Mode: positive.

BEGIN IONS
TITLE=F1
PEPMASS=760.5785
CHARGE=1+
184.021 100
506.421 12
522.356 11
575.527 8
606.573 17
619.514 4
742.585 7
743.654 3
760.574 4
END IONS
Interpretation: Ion formula C42H83NO8P+; adduct and structure open. A better scan would help confirm this. Retention time: 33.9 min.

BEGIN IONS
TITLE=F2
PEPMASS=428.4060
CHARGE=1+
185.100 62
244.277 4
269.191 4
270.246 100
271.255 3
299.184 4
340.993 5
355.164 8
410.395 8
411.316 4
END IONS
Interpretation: Tentative composition C26H54NO3+. Retention time: 34.0 min.

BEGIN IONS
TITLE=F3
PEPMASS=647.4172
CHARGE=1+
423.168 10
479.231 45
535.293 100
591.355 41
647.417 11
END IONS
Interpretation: Losses from the precursor: C4H8 to 591.355. Candidate ion formulas, none certain: C30H63O14+ (score 0.52, explains 96%). The first would be C30H62O14 as [M+H]+. Under C30H63O14+: fragments: 591.355 C26H55O14+, 535.293 C22H47O14+, 479.231 C18H39O14+, 423.168 C14H31O14+. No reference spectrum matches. Retention time: 34.0 min.

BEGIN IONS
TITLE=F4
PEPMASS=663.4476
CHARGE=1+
184.072 4
495.263 11 C30H40O4P+
551.326 100 C34H48O4P+
607.309 3
607.391 50
663.456 6 C42H64O4P+ precursor
END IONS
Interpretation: [M+H]+ of C42H63O4P; probably Tris(2,4-di-tert-butylphenyl)phosphate, CC(C)(C)c1ccc(OP(=O)(Oc2ccc(C(C)(C)C)cc2C(C)(C)C)Oc2ccc(C(C)(C)C)cc2C(C)(C)C)c(C(C)(C)C)c1 or a near isomer. Likely class: Organic phosphoric acids and derivatives. Retention time: 34.2 min.
Chance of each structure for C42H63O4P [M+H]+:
0.38 Tris(2,4-di-tert-butylphenyl)phosphate, CC(C)(C)c1ccc(OP(=O)(Oc2ccc(C(C)(C)C)cc2C(C)(C)C)Oc2ccc(C(C)(C)C)cc2C(C)(C)C)c(C(C)(C)C)c1
0.62 not listed

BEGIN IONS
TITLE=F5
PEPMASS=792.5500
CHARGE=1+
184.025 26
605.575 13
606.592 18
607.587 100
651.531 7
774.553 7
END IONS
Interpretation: Tentative composition C45H79NO8P+. A better scan would help confirm this. Retention time: 34.2 min.

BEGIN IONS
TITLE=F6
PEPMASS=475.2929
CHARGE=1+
307.107 20 C16H20O4P+
363.169 49 C20H28O4P+
419.231 100 C24H36O4P+ (loss of C4H8)
475.293 8 C28H44O4P+ precursor
END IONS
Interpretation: Tentatively bis(2,4-ditert-butylphenyl) hydrogen phosphate, CC(C)(C)c1ccc(OP(=O)(O)Oc2ccc(C(C)(C)C)cc2C(C)(C)C)c(C(C)(C)C)c1 (C28H43O4P, [M+H]+). Likely class: Organic phosphoric acids and derivatives. A better scan would help confirm this. Retention time: 34.2 min.
Chance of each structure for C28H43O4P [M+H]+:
0.54 bis(2,4-ditert-butylphenyl) hydrogen phosphate, CC(C)(C)c1ccc(OP(=O)(O)Oc2ccc(C(C)(C)C)cc2C(C)(C)C)c(C(C)(C)C)c1
0.46 not listed

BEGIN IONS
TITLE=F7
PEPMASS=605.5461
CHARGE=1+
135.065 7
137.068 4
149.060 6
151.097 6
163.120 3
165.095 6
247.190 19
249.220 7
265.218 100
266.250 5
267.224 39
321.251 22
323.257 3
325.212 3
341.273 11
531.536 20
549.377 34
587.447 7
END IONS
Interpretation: Ion formula C39H73O4+; adduct and structure open. A better scan would help confirm this. Retention time: 34.3 min.

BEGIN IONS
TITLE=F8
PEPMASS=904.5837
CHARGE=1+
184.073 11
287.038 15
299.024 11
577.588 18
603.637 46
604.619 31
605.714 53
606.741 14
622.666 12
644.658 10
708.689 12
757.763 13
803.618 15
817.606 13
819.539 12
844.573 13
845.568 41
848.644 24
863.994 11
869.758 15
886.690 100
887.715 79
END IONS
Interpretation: Tentative composition C47H87NO13P+. Retention time: 34.3 min.

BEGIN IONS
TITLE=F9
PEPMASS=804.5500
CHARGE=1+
183.998 35
605.552 100 C42H71NO+•
606.156 5
619.563 12 C40H75O4+
744.498 5
745.478 4 C43H70O8P+ (loss of C3H9N)
786.624 4
END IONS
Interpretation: Tentatively the lipid PC 38:7 (C46H78NO8P, [M+H]+). A better scan would help confirm this. Retention time: 34.4 min.

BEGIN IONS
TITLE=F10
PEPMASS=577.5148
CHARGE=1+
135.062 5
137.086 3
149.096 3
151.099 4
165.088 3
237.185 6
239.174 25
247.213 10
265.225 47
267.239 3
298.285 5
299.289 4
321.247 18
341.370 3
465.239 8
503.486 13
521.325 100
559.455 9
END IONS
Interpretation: Ion formula C37H69O4+; adduct and structure open. A better scan would help confirm this. Retention time: 34.4 min.

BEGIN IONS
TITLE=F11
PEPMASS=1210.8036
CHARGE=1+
803.490 6
857.430 21 C39H62N8NaO12+
859.611 3
895.485 4
913.483 69 C42H68N9NaO12+•
915.629 3
951.592 4
969.532 100 C45H74N10NaO12+
989.613 5
1007.582 14
1025.570 60
1045.674 5
1063.645 8
1081.588 7
END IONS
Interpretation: Tentative composition C61H109N11NaO12+. A better scan would help confirm this. Retention time: 34.5 min.
Chance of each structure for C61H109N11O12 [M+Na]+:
0.04 Cyclosporin B, CC=CCC(C)C(O)C1C(=O)NC(C)C(=O)N(C)CC(=O)N(C)C(CC(C)C)C(=O)NC(C(C)C)C(=O)N(C)C(CC(C)C)C(=O)NC(C)C(=O)NC(C)C(=O)N(C)C(CC(C)C)C(=O)N(C)C(CC(C)C)C(=O)N(C)C(C(C)C)C(=O)N1C
0.04 Cyclosporin E, CC=CCC(C)C(O)C1C(=O)NC(CC)C(=O)N(C)CC(=O)N(C)C(CC(C)C)C(=O)NC(C(C)C)C(=O)N(C)C(CC(C)C)C(=O)NC(C)C(=O)NC(C)C(=O)N(C)C(CC(C)C)C(=O)N(C)C(CC(C)C)C(=O)NC(C(C)C)C(=O)N1C
0.03 cyclosporin A metabolite M21, CC=CCC(C)C(O)C1C(=O)NC(CC)C(=O)N(C)CC(=O)NC(CC(C)C)C(=O)NC(C(C)C)C(=O)N(C)C(CC(C)C)C(=O)NC(C)C(=O)NC(C)C(=O)N(C)C(CC(C)C)C(=O)N(C)C(CC(C)C)C(=O)N(C)C(C(C)C)C(=O)N1C
0.89 not listed

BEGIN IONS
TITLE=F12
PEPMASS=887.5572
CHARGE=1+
282.957 33
341.341 4
343.192 3
605.525 16
627.550 100 C38H75O6+
869.642 5
END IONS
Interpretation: Ion C45H85NaO13P+, likely [M+Na]+ of C45H85O13P; structure open. Likely class: Glycerophospholipids. A better scan would help confirm this. Retention time: 34.8 min.

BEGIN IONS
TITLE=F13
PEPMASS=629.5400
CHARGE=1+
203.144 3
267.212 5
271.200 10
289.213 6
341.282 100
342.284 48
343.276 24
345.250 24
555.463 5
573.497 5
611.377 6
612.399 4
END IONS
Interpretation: Candidate ion formulas, none certain: C36H73N2O6+ (score 0.27, explains 60%). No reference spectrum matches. Retention time: 34.9 min.

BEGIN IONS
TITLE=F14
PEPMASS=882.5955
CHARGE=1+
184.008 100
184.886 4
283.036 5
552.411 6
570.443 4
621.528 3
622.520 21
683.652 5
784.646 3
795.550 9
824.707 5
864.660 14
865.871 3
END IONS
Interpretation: Tentative composition C52H85NO8P+. A better scan would help confirm this. Retention time: 34.9 min.

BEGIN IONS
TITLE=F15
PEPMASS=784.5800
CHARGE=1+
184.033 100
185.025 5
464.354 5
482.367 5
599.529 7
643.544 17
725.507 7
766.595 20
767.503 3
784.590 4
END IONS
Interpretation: Tentative composition C44H83NO8P+. A better scan would help confirm this. Retention time: 34.9 min.

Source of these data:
Source: Homo sapiens
Acquired on: LTQ Orbitrap Velos
Preparation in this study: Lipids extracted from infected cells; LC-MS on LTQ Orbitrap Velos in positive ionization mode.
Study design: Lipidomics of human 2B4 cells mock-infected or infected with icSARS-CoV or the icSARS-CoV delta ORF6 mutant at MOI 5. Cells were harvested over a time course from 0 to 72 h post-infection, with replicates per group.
Treatment: icSARS-CoV delta ORF6 mutant infection
Material: cells
Dose: MOI 5
Time: 12 h post-infection
Strain: 2B4
Method: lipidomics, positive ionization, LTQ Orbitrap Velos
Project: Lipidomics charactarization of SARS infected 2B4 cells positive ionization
Keywords: proteomics
MassIVE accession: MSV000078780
